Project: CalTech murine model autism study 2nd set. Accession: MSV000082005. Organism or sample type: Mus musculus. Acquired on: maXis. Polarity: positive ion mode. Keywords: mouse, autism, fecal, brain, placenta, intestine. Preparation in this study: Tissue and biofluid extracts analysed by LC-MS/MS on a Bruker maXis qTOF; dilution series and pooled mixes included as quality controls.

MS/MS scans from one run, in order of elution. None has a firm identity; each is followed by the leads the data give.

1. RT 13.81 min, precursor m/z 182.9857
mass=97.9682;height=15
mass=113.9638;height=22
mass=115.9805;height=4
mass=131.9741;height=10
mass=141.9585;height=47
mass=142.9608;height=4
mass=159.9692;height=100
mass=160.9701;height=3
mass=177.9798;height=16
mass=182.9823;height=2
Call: Reads as inorganic or metal-containing ion.

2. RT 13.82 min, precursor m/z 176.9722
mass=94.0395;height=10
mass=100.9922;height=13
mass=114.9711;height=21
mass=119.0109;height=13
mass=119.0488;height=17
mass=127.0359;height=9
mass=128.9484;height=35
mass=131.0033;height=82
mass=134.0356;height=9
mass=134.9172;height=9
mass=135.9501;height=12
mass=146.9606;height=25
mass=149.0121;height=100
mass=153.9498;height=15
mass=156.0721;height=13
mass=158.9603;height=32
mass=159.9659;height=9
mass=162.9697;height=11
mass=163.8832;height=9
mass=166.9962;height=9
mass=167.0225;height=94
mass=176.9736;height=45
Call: Tentative composition CH7O6P2+. Some main peaks are unassigned, so the spectrum may be mixed.

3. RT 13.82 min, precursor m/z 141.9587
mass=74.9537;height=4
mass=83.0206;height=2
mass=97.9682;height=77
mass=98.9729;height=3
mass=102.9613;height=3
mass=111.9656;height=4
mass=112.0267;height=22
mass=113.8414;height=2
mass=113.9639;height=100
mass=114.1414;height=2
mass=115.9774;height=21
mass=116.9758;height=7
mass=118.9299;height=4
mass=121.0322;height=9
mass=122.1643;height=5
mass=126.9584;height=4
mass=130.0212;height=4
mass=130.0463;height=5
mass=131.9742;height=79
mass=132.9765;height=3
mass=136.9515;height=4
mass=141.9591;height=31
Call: Reads as inorganic or metal-containing ion.

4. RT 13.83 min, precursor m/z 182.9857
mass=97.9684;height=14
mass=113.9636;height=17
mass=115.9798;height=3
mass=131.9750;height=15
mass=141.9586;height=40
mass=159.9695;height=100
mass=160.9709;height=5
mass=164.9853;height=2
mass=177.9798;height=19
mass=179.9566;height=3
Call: Reads as inorganic or metal-containing ion.

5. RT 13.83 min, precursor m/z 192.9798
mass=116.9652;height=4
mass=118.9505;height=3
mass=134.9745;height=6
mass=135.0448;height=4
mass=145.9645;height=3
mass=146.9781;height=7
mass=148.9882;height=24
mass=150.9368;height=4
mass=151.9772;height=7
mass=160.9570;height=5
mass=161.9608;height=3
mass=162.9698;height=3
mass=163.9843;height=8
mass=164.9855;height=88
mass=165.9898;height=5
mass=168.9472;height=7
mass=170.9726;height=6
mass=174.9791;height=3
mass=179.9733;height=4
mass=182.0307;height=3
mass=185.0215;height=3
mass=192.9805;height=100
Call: Reads as inorganic or metal-containing ion.

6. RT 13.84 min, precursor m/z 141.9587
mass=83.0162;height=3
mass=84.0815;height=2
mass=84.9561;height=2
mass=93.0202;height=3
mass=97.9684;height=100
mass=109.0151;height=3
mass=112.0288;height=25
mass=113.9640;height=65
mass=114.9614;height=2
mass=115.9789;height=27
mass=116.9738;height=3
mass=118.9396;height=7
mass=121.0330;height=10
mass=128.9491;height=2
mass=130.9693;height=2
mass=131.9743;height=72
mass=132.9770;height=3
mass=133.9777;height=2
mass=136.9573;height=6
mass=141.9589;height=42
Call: Reads as inorganic or metal-containing ion.

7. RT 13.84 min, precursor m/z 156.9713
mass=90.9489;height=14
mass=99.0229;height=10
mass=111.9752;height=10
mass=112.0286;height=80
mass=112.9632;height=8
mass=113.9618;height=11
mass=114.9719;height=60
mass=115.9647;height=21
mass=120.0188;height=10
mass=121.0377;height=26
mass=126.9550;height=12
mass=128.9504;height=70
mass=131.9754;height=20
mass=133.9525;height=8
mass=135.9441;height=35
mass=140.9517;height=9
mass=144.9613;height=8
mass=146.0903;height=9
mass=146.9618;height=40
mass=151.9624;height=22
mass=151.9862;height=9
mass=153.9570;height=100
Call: Reads as inorganic or metal-containing ion.

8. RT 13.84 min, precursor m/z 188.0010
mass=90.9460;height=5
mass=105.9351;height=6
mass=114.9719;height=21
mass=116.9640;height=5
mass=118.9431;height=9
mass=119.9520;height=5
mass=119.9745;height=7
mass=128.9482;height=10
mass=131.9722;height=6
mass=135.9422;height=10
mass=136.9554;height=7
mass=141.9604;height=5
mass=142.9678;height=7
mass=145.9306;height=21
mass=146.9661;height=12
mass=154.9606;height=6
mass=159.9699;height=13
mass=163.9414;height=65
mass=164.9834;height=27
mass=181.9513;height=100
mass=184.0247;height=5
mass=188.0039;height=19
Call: Reads as inorganic or metal-containing ion.
